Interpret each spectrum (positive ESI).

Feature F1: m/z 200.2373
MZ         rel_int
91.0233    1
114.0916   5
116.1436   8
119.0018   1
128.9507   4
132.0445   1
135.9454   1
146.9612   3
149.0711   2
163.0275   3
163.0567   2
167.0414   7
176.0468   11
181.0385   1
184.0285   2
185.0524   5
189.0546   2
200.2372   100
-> The ion is C13H30N+. RT = 178 s

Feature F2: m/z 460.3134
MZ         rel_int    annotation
89.0602    16         C4H9O2+
103.0757   66         C5H11O2+
114.0916   55
123.0919   100
133.0860   12         C6H13O3+
147.1015   25         C7H15O3+
149.0710   31
155.0723   13
158.1176   36         C8H16NO2+
167.0838   7
167.1179   9
173.0831   8
193.0973   13
217.1076   9          C10H17O5+
271.1549   14
297.1352   8
359.1710   15
360.1746   9
-> Tentative composition C20H46NO10+. RT = 179 s

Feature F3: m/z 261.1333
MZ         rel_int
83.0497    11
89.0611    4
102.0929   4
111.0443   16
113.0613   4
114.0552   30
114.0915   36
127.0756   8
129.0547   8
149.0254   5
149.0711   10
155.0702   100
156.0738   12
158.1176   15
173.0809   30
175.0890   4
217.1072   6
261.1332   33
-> Reads as magnesium adduct ion (MgC12H19N3O2+). RT = 179 s

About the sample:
Sample origin: Homo sapiens
Acquired on: Q Exactive
Preparation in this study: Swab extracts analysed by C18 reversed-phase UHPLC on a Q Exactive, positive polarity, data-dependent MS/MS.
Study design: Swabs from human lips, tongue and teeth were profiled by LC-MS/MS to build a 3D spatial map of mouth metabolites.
Method: C18 RP-UHPLC, Q Exactive, positive mode
Material: mouth swab
Data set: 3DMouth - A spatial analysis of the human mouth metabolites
Keywords: Human, Swab, Mouth, Teeth
Accession: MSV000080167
